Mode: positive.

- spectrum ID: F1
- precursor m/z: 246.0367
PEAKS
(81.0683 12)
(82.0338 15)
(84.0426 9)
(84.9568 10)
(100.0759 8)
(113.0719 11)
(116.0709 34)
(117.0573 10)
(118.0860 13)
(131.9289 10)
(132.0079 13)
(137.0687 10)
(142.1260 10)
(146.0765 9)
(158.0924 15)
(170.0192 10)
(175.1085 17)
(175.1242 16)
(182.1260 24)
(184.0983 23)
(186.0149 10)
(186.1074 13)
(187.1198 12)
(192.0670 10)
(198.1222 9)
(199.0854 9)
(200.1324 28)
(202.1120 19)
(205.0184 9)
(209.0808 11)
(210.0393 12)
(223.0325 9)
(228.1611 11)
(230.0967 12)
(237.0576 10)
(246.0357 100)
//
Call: Mass differences fit C2H4O2 to 186.0149. Retention 36 s.

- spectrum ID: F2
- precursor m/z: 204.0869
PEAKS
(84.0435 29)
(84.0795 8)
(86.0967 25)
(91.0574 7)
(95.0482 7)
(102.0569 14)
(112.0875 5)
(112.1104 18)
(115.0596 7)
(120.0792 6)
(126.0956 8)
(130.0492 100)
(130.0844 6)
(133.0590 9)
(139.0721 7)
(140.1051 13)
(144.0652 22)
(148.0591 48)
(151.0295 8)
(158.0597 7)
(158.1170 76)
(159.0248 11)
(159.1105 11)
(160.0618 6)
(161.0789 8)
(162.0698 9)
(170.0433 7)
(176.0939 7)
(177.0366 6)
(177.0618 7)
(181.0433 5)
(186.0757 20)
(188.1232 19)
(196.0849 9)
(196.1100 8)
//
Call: Likely formula C8H13NO5 ([M+H]+, ion C8H14NO5+). Likely class: Carboxylic acids and derivatives. Retention 31 s.
Peak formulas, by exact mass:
186.0757: C8H12NO4+ loss of H2O
170.0433: C7H8NO4+ loss of CH6O
161.0789: C7H13O4+ loss of HNCO
148.0591: C5H10NO4+ loss of C3H4O
144.0652: C6H10NO3+ loss of C2H4O2
130.0844: C6H12NO2+ loss of C2H2O3
130.0492: C5H8NO3+ loss of C3H6O2
95.0482: C6H7O+ loss of C2H7NO4
86.0967: C5H12N+ loss of C3H2O5
84.0795: C5H10N+ loss of C3H4O5
84.0435: C4H6NO+ loss of C4H8O4

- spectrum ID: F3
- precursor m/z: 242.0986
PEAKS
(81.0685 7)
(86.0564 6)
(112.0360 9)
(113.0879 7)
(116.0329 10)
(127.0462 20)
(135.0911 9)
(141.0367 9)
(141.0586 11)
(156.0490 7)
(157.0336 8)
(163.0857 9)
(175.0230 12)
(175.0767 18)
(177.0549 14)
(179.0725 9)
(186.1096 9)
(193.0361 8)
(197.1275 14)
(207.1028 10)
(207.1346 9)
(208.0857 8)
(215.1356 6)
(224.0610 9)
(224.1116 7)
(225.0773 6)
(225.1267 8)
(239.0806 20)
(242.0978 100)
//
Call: Ion formula probably C9H17NNaO5+. A better scan would help confirm this. Retention 47 s.

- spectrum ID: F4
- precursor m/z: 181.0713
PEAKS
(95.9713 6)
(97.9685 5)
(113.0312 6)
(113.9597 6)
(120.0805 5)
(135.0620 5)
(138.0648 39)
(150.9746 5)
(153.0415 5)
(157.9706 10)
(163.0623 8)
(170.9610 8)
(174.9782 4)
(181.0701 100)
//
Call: [M+H]+ of C7H8N4O2; a weak lead is Theobromine, Cn1cnc2c1c(=O)[nH]c(=O)n2C or something close to it. Retention 60 s.

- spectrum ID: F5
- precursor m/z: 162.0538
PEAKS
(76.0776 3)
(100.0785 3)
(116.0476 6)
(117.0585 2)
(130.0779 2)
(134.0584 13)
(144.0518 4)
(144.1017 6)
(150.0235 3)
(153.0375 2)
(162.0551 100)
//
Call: Likely formula C9H7NO2 ([M+H]+, ion C9H8NO2+). Retention 38 s.

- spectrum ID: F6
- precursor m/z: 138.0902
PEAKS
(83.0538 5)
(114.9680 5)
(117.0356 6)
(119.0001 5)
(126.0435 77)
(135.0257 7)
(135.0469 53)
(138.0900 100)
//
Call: Ion formula probably C8H12NO+. Much of the strong signal is not assigned to this ion. Retention 51 s.

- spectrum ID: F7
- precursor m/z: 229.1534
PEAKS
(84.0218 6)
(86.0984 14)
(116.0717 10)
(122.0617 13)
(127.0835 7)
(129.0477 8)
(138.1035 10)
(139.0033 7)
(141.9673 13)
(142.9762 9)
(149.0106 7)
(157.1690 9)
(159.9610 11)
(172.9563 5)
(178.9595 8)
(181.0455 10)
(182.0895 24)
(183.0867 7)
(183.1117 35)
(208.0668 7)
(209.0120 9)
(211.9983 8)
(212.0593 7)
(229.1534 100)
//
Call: Ion formula probably C11H21N2O3+. A better scan would help confirm this. Retention 82 s.

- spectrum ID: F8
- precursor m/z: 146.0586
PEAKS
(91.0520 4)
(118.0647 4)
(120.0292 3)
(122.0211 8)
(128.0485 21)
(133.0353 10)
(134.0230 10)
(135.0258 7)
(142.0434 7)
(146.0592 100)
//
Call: Ion formula C9H8NO+; adduct and structure open. A better scan would help confirm this. Retention 54 s.

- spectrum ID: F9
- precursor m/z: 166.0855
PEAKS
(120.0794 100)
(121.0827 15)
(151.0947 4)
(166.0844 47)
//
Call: Likely Phenylalanine, NC(Cc1ccccc1)C(=O)O (C9H11NO2, [M+H]+). A better scan would help confirm this. Retention 36 s.
Peak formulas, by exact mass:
166.0844: C9H12NO2+ precursor
120.0794: C8H10N+ phenylalanine immonium
Structure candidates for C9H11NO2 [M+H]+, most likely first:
Phenylalanine, NC(Cc1ccccc1)C(=O)O, p=0.77
something else, p=0.23

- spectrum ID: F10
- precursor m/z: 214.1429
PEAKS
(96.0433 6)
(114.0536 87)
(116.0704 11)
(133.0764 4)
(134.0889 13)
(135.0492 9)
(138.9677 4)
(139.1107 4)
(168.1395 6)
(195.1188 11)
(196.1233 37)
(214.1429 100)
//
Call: Likely formula C11H19NO3 ([M+H]+, ion C11H20NO3+). Retention 57 s.
Peak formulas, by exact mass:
214.1429: C11H20NO3+ precursor
139.1107: C9H15O+ loss of C2H5NO2
116.0704: C5H10NO2+ loss of C6H10O
114.0536: C5H8NO2+ loss of C6H12O
96.0433: C5H6NO+ loss of C6H14O2

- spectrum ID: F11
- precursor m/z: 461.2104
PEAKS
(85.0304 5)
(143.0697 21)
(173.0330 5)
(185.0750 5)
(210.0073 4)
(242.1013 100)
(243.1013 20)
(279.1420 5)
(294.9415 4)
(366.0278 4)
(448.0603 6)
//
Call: Ion formula probably C18H34N2NaO10+. A better scan would help confirm this. Retention 51 s.
Peak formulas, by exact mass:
279.1420: C12H23O7+ loss of C6H11N2NaO3
243.1013: C15H15O3+
242.1013: C11H16NO5+
185.0750: C4H13N2O6+
173.0330: C9H5N2O2+
143.0697: C7H11O3+

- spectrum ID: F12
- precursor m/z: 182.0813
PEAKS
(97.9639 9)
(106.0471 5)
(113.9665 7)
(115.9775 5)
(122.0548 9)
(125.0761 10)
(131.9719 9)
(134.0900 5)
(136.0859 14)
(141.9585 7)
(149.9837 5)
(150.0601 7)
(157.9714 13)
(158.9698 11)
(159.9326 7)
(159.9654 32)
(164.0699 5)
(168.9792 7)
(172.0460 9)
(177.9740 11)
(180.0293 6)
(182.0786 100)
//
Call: Ion formula probably C9H12NO3+. Retention 43 s.

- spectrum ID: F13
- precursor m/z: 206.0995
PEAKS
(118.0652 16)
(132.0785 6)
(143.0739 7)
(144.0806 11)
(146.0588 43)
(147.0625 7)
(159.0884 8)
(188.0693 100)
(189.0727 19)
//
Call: By mass alone: 144.0806 C10H10N+, 118.0652 C8H8N+. Retention 88 s.

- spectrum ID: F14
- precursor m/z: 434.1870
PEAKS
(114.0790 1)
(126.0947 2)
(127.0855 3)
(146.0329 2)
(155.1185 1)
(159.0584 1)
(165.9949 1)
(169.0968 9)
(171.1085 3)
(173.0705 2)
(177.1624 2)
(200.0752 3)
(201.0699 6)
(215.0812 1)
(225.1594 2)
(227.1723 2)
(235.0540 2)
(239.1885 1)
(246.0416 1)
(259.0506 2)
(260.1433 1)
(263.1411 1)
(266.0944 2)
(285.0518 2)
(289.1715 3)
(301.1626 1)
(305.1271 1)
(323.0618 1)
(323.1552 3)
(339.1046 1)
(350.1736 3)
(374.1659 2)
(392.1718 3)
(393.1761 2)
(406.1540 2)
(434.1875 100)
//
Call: Likely Brexpiprazole, O=c1ccc2ccc(OCCCCN3CCN(c4cccc5sccc45)CC3)cc2[nH]1 (C25H27N3O2S, [M+H]+). A better scan would help confirm this. Retention 41 s.
Peak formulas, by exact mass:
434.1875: C25H28N3O2S+ precursor
406.1540: C23H24N3O2S+ loss of C2H4
374.1659: C23H24N3S+ loss of C2H4O2
350.1736: C25H22N2+•
339.1046: C23H17NS+•
323.1552: C20H23N2S+ loss of C5H5NO2
305.1271: C19H17N2O2+ loss of C6H11NS
263.1411: C19H19O+ loss of C6H9N3OS
225.1594: C12H21N2O2+
215.0812: C12H11N2O2+
201.0699: C16H9+
177.1624: C13H21+
173.0705: C10H9N2O+
169.0968: C8H13N2O2+
165.9949: C7H4NO2S+
159.0584: C6H11N2OS+
146.0329: C7H4N3O+
127.0855: C6H11N2O+
Structure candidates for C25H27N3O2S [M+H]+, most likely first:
Brexpiprazole, O=c1ccc2ccc(OCCCCN3CCN(c4cccc5sccc45)CC3)cc2[nH]1, p=0.89
something else, p=0.11

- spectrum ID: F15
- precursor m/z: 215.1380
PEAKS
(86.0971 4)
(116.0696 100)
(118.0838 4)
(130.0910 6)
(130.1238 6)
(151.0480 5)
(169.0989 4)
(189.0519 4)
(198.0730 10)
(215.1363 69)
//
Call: Likely formula C10H18N2O3 ([M+H]+, ion C10H19N2O3+). Likely class: Carboxylic acids and derivatives. Retention 42 s.
Peak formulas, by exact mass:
215.1363: C10H19N2O3+ precursor
116.0696: C5H10NO2+ loss of C5H9NO
86.0971: C5H12N+ loss of C5H7NO3
Structure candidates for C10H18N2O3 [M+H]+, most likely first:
Valylproline, CC(C)C(N)C(=O)N1CCCC1C(=O)O, p=0.15
something else, p=0.85

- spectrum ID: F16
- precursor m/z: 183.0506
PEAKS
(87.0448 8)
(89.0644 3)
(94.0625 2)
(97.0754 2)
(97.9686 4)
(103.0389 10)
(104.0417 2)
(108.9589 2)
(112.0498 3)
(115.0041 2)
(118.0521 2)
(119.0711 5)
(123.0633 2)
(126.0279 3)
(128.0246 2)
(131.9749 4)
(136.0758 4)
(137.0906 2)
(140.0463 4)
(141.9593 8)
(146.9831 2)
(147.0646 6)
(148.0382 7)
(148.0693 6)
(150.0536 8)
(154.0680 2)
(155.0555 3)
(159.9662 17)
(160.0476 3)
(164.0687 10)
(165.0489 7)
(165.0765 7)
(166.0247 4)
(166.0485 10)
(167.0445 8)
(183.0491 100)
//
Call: Ion formula probably C6H7N4O3+. A better scan would help confirm this. Retention 31 s.

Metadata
Source: Homo sapiens
Instrument: maXis
Study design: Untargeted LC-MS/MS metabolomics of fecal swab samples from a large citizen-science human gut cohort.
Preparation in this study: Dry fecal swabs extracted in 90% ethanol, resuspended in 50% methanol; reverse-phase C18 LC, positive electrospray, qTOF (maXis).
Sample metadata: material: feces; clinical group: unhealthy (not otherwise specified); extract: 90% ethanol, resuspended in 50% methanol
Study: AmericanGut3K dataset
Tags: Fecal
Repository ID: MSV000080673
